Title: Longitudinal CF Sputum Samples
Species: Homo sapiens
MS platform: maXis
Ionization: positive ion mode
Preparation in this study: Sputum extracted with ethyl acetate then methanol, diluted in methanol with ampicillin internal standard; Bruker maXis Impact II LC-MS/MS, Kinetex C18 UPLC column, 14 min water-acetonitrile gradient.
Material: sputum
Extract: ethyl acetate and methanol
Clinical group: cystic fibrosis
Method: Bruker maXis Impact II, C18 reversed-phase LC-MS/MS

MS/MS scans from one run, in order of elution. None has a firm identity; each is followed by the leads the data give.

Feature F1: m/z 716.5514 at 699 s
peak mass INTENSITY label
1 184.0710 100
2 577.5217 10
3 339.2851 7 C21H39O3+
4 575.4998 6 C37H67O4+
5 185.0740 3
6 265.2506 3
7 329.2432 3
8 293.2883 3
9 156.1395 2
10 369.2260 2
11 325.2792 2
12 393.2357 2
13 337.2761 2
14 149.1312 2
15 696.4706 2
16 636.4226 2
17 714.5260 2
18 605.5440 2
Annotation?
Likely formula C40H78NO7P ([M+H]+, ion C40H79NO7P+).

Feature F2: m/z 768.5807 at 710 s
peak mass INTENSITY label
1 184.0715 100
2 709.5132 19 C39H75NaO7P+ loss of C3H9N
3 768.5833 17 precursor
4 710.5079 11 C38H74NNaO7P+ loss of C4H10
5 146.9788 5
6 563.5358 4
7 711.5054 4
8 564.5560 4
9 627.5248 3
10 185.0759 3
11 164.0089 2
12 628.5411 2
13 629.5432 2
14 766.5303 2
15 707.4946 2
16 585.5251 1
17 184.1485 1
18 605.5408 1
What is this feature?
Best ion formula, uncertain: C42H84NNaO7P+. A better scan would help confirm this.

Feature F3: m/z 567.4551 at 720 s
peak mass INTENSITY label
1 408.3646 100 C26H50NS+
2 567.4535 44 precursor
3 409.3671 33
4 464.4407 29 C30H58NO2+
5 350.3815 26
6 348.3610 21 C24H46N+
7 172.0750 18 C11H10NO+
8 101.0614 12
9 521.4476 12 C32H61N2OS+ loss of CH2O2
10 310.3042 11
11 392.3401 11
12 282.2756 11 C18H36NO+
13 465.4537 10
14 86.0930 10
15 351.3868 10
16 140.1057 9 C8H14NO+
17 132.1039 8
18 410.3651 7
What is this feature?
Likely formula C33H62N2O3S ([M+H]+, ion C33H63N2O3S+). Class: Carboxylic acids and derivatives.

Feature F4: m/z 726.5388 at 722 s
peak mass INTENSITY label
1 339.2875 100 C21H39O3+
2 337.2723 79 C21H37O3+
3 184.0696 57
4 361.2725 56 C23H37O3+
5 681.4802 50 C39H70O7P+ loss of C2H7N
6 585.5209 43 C39H69O3+
7 724.5223 42
8 682.4841 36 C39H71O7P+•
9 586.5311 27 C35H73NO3P+
10 390.2793 21
11 186.0726 19
12 680.4675 18 C39H69O7P+•
13 587.5351 18 C39H71O3+
14 340.2922 18
15 265.2513 18 C18H33O+
16 279.2657 17 C19H35O+
17 562.5378 16
18 583.5021 15 C39H67O3+
Annotation?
Best ion formula, uncertain: C41H77NO7P+. Class: Glycerophospholipids.

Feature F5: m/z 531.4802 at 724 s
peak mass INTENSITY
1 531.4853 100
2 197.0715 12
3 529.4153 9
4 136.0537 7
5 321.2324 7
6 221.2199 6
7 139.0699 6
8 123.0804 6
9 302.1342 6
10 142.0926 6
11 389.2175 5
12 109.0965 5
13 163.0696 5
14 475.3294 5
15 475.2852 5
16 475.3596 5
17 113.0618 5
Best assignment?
Best ion formula, uncertain: C32H64N2NaO2+. This ion alone may not settle the call.

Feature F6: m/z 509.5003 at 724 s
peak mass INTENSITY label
1 254.2456 100 C16H32NO+
2 282.2748 43 C18H36NO+
3 226.2130 19 C14H28NO+
4 281.2980 17
5 271.2684 12
6 310.3065 11 C20H40NO+
7 299.3060 11
8 123.0759 10
9 272.2807 10
10 140.1315 10
11 305.1276 10
12 144.0983 8
13 165.0496 8
14 225.2316 8 C14H29N2+
15 507.3706 8
16 143.0490 7
17 340.2534 7
18 283.2759 7
What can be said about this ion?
[M+H]+ of C32H64N2O2; a weak lead is N-[2-(tetradecanoylamino)ethyl]hexadecanamide, CCCCCCCCCCCCCCCC(=O)NCCNC(=O)CCCCCCCCCCCCC or something close to it. A better scan would help confirm this.
Ranked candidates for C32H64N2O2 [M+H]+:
  0.54 N-[2-(tetradecanoylamino)ethyl]hexadecanamide, CCCCCCCCCCCCCCCC(=O)NCCNC(=O)CCCCCCCCCCCCC
  0.46 other

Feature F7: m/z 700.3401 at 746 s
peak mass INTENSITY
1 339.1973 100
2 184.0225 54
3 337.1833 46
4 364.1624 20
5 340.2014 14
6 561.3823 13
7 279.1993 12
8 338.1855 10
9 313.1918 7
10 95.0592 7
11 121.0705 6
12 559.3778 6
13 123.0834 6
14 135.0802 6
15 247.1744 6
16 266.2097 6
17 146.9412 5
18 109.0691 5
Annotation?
Low-mass fragments fit 135.0802 C9H11O+, 95.0592 C5H7N2+. Ranked ion formulas (unconfirmed): C36H49F2N5O5P+, score 0.15; C37H49ClF2N5O4+, score 0.14.

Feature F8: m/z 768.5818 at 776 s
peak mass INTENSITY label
1 184.0713 100
2 709.5093 54 C41H74O7P+ loss of C3H9N
3 768.5834 40 precursor
4 563.5356 27 C37H71O3+
5 710.5120 27
6 146.9811 24
7 585.5209 9 C39H69O3+
8 86.0932 8
9 164.0070 8
10 711.5155 8
11 564.5337 5
12 627.5282 5 C41H71O4+
13 766.5477 4
14 625.5121 4
15 712.5319 4
16 605.5452 3
17 729.4918 3
18 766.5961 3
What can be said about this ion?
Tentatively the lipid PC O-36:4 (C44H82NO7P, [M+H]+). A better scan would help confirm this.

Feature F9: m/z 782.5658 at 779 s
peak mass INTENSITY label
1 184.0714 100
2 782.5609 14 precursor
3 146.9808 11 C2H5NaO4P+
4 723.4862 10 C39H73NaO8P+ loss of C3H9N
5 780.5400 7
6 124.0847 7
7 607.3835 7
8 185.0752 6
9 663.4507 6
10 122.0974 6
11 124.9967 6
12 577.5211 6
13 389.3057 5
14 599.5013 4 C39H67O4+
15 118.1198 4
16 724.5043 4
17 608.3923 4
18 109.1004 3
Annotation?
Composition C42H82NNaO8P+; not identified further. Class: Glycerophospholipids. A better scan would help confirm this.

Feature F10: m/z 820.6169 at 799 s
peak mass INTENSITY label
1 184.0721 100
2 146.9798 12
3 124.9972 7
4 818.5945 7
5 820.6177 7 precursor
6 763.5514 6
7 762.5440 6
8 185.0738 5
9 186.0781 5
10 634.5819 5 C37H81NO4P+
11 761.5334 5
12 104.1044 4
13 637.5427 4
14 631.5596 4
15 282.2787 3
16 142.0733 3
17 274.0906 3
18 162.9589 3
Annotation?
Likely formula C48H86NO7P ([M+H]+, ion C48H87NO7P+).
